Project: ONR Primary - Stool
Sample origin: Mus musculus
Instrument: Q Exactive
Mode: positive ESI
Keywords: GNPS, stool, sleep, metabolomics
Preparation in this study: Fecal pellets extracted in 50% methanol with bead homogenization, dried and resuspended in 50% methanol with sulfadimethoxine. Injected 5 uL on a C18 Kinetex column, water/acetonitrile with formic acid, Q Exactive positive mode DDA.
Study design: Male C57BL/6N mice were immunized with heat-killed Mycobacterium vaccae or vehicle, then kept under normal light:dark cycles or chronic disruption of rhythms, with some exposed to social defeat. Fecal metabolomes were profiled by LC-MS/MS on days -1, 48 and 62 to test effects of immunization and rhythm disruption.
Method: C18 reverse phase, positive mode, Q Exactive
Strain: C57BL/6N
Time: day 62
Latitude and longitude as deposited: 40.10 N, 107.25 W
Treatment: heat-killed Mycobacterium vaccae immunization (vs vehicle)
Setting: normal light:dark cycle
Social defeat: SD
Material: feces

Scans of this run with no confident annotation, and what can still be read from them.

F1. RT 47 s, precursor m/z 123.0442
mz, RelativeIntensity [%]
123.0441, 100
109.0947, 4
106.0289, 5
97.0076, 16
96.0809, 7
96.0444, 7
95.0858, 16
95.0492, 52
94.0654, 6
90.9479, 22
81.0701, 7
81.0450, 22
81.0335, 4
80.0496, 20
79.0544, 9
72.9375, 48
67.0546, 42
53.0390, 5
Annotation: The ion is C7H7O2+.

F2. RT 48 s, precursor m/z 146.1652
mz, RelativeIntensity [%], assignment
146.1652, 9, C7H20N3+ precursor
136.0690, 5, 
130.0865, 18, 
129.1394, 6, C7H17N2+
128.9507, 37, 
122.0195, 5, 
119.0850, 6, 
119.0490, 10, 
118.0652, 8, 
112.1120, 23, 
100.1120, 49, C6H14N+
100.0759, 19, 
100.0216, 10, 
91.0541, 11, 
88.9684, 11, 
88.9035, 5, 
86.0965, 62, C5H12N+
84.0809, 63, 
75.0919, 5, C3H11N2+
72.0811, 100, C4H10N+
58.0656, 7, C3H8N+
56.0501, 6, C3H6N+
Annotation: [M+H]+ of C7H19N3; best candidate, uncertain: spermidine, NCCCCNCCCN. Class: Organonitrogen compounds. Estimated probability 0.64.
Chance of each structure for C7H19N3 [M+H]+: spermidine, NCCCCNCCCN (0.64); none of these (0.36)

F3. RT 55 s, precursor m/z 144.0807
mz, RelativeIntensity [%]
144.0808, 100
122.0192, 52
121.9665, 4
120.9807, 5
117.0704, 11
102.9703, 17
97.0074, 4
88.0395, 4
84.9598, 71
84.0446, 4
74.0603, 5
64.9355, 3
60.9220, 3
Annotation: Ion formula probably C10H10N+. This spectrum alone may not be enough to confirm it.

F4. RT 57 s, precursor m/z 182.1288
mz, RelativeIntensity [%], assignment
182.1290, 100, C9H16N3O+ precursor
154.0726, 4, 
140.0820, 5, C6H10N3O+
139.0745, 20, C6H9N3O+•
136.0755, 17, C8H10NO+
126.0658, 14, C5H8N3O+
112.1121, 3, C7H14N+
109.0651, 4, C7H9O+
98.0965, 4, C6H12N+
90.9145, 3, 
81.0470, 3, 
50.9850, 3, 
Annotation: Ion formula probably C9H16N3O+. Estimated probability 0.58.

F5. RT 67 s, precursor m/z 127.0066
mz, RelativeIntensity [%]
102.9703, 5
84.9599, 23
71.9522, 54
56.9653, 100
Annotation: Reads as inorganic or metal-containing ion. Estimated probability 0.80.

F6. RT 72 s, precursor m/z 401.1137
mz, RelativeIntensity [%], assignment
303.1370, 100, C13H23N2O4S+
295.3582, 9, 
292.2097, 8, 
261.1248, 10, C12H22O4P+
184.0976, 11, C9H14NO3+
116.0710, 12, C5H10NO2+
87.9075, 8, 
72.1061, 7, 
72.0812, 12, C4H10N+
70.0651, 8, C4H8N+
68.0283, 6, 
54.9593, 5, 
Annotation: Likely formula C13H25N2O8PS ([M+H]+, ion C13H26N2O8PS+). Estimated probability 0.71.
Chance of each structure for C13H25N2O8PS [M+H]+: S-acetylphosphopantotheine, CC(=O)SCCNC(=O)CCNC(=O)C(O)C(C)(C)COP(=O)(O)O (0.49); none of these (0.51)

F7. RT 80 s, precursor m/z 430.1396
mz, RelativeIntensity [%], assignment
298.0951, 10, C10H20NO7S+
163.0425, 16, C6H11O3S+
159.9816, 8, C3H2N3O3S+
145.0321, 11, C6H9O2S+
136.0618, 100, C5H6N5+
61.0112, 8, C2H5S+
Annotation: Likely formula C16H23N5O7S ([M+H]+, ion C16H24N5O7S+). Estimated probability 0.88.
Chance of each structure for C16H23N5O7S [M+H]+: CSCC1OC(n2cnc3c(NC4OC(CO)C(O)C4O)ncnc32)C(O)C1O (in silico) (0.20); none of these (0.80)

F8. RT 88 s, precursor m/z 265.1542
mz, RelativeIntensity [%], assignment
265.1571, 26, C14H21N2O3+ precursor
233.9793, 6, 
178.0270, 6, 
168.8448, 6, 
120.0809, 100, C8H10N+
102.0800, 5, 
95.0252, 5, 
Annotation: Ion formula probably C14H21N2O3+. Estimated probability 0.69.

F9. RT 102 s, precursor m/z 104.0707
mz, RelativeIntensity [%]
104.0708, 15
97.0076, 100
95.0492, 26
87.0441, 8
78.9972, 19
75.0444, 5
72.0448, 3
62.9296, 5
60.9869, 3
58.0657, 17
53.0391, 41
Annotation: Likely formula C4H9NO2 ([M+H]+, ion C4H10NO2+). Some main peaks are unassigned, so the spectrum may be mixed.

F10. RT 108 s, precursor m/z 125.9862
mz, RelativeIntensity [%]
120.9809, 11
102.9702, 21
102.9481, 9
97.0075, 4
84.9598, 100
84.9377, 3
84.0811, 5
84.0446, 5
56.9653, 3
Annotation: Reads as calcium adduct ion (CaC3H4NO2+). Estimated probability 0.65.

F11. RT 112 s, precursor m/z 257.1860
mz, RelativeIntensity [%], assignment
257.1858, 100, C13H25N2O3+ precursor
140.1432, 47, C9H18N+
140.0681, 11, 
98.0965, 41, C6H12N+
94.9470, 6, 
91.9109, 6, 
70.0654, 8, C4H8N+
Annotation: Likely formula C13H24N2O3 ([M+H]+, ion C13H25N2O3+). A better scan would help confirm this. Estimated probability 0.88.

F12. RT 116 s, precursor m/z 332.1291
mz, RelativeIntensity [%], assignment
332.1299, 100, C16H23NNaO3S+ precursor
288.1388, 30, C15H23NNaOS+
99.0591, 9, 
70.0655, 8, C4H8N+
Annotation: Ion formula probably C16H23NNaO3S+. Another ion of the same compound would help confirm this. Estimated probability 0.73.

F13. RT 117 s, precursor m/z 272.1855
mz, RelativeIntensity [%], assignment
254.1760, 31, C14H24NO3+
210.8416, 20, 
172.0760, 39, 
154.0855, 18, C8H12NO2+
144.1017, 36, C7H14NO2+
137.0791, 20, 
136.0757, 100, C8H10NO+
126.0914, 30, C7H12NO+
122.0609, 18, C7H8NO+
108.0803, 15, C7H10N+
101.0598, 28, C5H9O2+
86.0599, 18, C4H8NO+
70.0656, 27, C4H8N+
67.0303, 14, 
55.0548, 32, C4H7+
Annotation: Ion formula probably C14H26NO4+. Estimated probability 0.86.
Chance of each structure for C14H25NO4 [M+H]+: CC(C)(CCO)CNC(=O)C1CCCCC1C(=O)O (0.10); none of these (0.90)

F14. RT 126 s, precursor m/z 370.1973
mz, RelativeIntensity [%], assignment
370.1972, 100, C17H28N3O6+ precursor
324.1918, 48, C16H26N3O4+
235.8135, 4, 
110.9200, 4, 
110.0714, 36, C5H8N3+
91.9113, 5, 
84.0808, 5, C5H10N+
83.0604, 4, C4H7N2+
70.0654, 6, C4H8N+
66.9909, 3, 
Annotation: Likely formula C17H27N3O6 ([M+H]+, ion C17H28N3O6+). Estimated probability 0.86.
Chance of each structure for C17H27N3O6 [M+H]+: O=C(O)CCCCCCCCC(O)C(=O)NC(Cc1cnc[nH]1)C(=O)O (in silico) (0.09); O=C(O)CCCCCCCC(O)CC(=O)NC(Cc1cnc[nH]1)C(=O)O (in silico) (0.05); none of these (0.86)

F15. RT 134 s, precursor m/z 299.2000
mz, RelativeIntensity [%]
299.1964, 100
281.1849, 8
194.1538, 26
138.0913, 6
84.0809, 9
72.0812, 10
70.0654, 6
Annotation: Small ions: 84.0809 C5H10N+, 72.0812 C4H10N+, 70.0654 C4H8N+. No confident formula. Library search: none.

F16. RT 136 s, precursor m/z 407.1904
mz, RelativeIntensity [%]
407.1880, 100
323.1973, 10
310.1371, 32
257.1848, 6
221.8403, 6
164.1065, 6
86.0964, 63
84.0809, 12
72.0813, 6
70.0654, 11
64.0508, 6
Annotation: Small ions: 86.0964 C5H12N+, 84.0809 C5H10N+, 72.0813 C4H10N+, 70.0654 C4H8N+. No confident formula. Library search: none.

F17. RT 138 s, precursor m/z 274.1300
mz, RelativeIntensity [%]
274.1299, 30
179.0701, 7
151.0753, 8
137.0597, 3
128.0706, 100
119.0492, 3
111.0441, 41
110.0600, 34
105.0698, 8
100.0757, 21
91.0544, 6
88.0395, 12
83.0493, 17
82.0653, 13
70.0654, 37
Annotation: Small ions: 128.0706 C6H10NO2+, 111.0441 C6H7O2+, 110.0600 C6H8NO+, 105.0698 C8H9+, 100.0757 C5H10NO+, 91.0544 C7H7+, 88.0395 C3H6NO2+, 83.0493 C5H7O+, 82.0653 C5H8N+, 70.0654 C4H8N+. No confident formula. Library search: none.

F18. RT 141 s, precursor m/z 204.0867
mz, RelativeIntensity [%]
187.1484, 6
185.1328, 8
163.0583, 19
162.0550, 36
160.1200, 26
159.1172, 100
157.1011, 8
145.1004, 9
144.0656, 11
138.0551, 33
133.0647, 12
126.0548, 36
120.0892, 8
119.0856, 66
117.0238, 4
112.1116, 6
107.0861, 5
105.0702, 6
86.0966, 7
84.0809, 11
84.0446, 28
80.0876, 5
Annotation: Ion formula probably C8H14NO5+.

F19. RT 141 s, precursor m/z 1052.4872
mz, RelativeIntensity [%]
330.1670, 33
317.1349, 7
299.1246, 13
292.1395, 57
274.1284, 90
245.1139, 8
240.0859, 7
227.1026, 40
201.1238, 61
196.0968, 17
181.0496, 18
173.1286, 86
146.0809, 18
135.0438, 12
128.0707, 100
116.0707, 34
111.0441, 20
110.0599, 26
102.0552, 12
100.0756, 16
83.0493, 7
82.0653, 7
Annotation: Small ions: 173.1286 C8H17N2O2+, 146.0809 C6H12NO3+, 128.0707 C6H10NO2+, 116.0707 C5H10NO2+, 111.0441 C6H7O2+, 110.0599 C6H8NO+, 102.0552 C4H8NO2+, 100.0756 C5H10NO+, 83.0493 C5H7O+, 82.0653 C5H8N+. No confident formula. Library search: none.

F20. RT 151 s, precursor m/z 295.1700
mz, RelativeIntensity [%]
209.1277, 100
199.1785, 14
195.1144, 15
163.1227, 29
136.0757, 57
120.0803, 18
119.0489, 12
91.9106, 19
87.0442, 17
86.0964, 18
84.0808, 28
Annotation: Small ions: 163.1227 C10H15N2+, 87.0442 C4H7O2+, 86.0964 C5H12N+, 84.0808 C5H10N+. No confident formula. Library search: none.

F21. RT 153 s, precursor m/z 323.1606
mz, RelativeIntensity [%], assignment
323.1573, 19, C16H23N2O5+ precursor
295.0123, 6, 
223.1434, 8, C12H19N2O2+
130.0866, 5, C6H12NO2+
127.0863, 6, C6H11N2O+
124.0757, 100, C7H10NO+
120.0809, 5, C8H10N+
110.0716, 5, 
86.0966, 6, C5H12N+
84.0809, 18, C5H10N+
61.9112, 4, 
60.0561, 4, 
Annotation: Ion formula probably C16H23N2O5+. Another ion of the same compound would help confirm this. Estimated probability 0.60.

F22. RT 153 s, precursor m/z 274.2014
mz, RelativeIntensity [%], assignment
274.2008, 100, C14H28NO4+ precursor
257.0803, 4, 
256.1910, 60, C14H26NO3+
238.1805, 16, C14H24NO2+
220.1693, 3, C14H22NO+
215.0705, 22, 
212.1637, 5, C12H22NO2+
128.0705, 6, C6H10NO2+
112.0758, 3, C6H10NO+
111.0445, 4, C6H7O2+
93.0701, 3, C7H9+
84.9216, 2, 
84.0810, 4, C5H10N+
70.0654, 4, C4H8N+
64.0395, 3, CH6NO2+
63.0376, 2, 
51.0380, 2, 
Annotation: Likely formula C14H27NO4 ([M+H]+, ion C14H28NO4+). Estimated probability 0.84.
